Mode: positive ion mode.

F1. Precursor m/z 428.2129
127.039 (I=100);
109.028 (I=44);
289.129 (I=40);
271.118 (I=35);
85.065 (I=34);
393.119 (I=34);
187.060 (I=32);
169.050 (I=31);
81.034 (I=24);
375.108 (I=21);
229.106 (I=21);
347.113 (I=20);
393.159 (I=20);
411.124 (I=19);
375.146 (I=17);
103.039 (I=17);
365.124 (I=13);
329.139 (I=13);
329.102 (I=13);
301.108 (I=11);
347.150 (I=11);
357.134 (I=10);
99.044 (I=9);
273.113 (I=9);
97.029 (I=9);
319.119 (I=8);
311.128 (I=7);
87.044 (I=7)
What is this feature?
The ion is C17H34NO11+. Retention 205 s.

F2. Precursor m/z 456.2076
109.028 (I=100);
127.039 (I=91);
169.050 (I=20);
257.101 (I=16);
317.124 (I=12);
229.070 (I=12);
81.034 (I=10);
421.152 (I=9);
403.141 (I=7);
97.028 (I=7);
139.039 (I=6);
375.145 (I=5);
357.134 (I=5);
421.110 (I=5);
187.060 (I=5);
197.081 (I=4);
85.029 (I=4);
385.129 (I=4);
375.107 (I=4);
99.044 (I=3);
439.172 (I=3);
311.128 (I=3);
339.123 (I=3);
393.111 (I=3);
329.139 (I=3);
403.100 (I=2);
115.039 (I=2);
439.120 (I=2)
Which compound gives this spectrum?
[M+NH4]+ of C18H30O12; a weak lead is CCC(=O)OC1C(OCC(O)C(O)CO)OC(COC(C)=O)C(O)C1OC(=O)CC or something close to it. Estimated probability 0.50. Retention 219 s.
Annotated peaks: 229.070 C10H13O6+; 197.081 C10H13O4+; 187.060 C8H11O5+; 169.050 C8H9O4+; 139.039 C7H7O3+; 127.039 C6H7O3+; 109.028 C6H5O2+; 97.028 C5H5O2+; 85.029 C4H5O2+; 81.034 C5H5O+

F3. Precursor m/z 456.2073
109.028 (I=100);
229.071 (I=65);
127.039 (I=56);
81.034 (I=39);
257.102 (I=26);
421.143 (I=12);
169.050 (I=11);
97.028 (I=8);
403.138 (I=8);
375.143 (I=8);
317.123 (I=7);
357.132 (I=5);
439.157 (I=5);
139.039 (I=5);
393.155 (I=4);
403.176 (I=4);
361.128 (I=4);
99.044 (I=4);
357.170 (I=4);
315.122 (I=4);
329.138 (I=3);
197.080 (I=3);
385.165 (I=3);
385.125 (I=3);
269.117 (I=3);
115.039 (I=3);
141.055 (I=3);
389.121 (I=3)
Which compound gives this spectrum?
[M+NH4]+ of C18H30O12; a weak lead is CCC(=O)OC1C(OCC(O)C(O)CO)OC(COC(C)=O)C(O)C1OC(=O)CC or something close to it. Class: Saccharolipids. Estimated probability 0.50. Retention 290 s.
Annotated peaks: 229.071 C10H13O6+; 169.050 C8H9O4+; 139.039 C7H7O3+; 127.039 C6H7O3+; 109.028 C6H5O2+; 97.028 C5H5O2+; 81.034 C5H5O+

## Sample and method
Source given for the study: Ocean Environmental Samples
MS platform: Q Exactive
Sample metadata: method: Q Exactive LC-MS
Project: 220420 PlumesBlooms EnvMetabOrbi
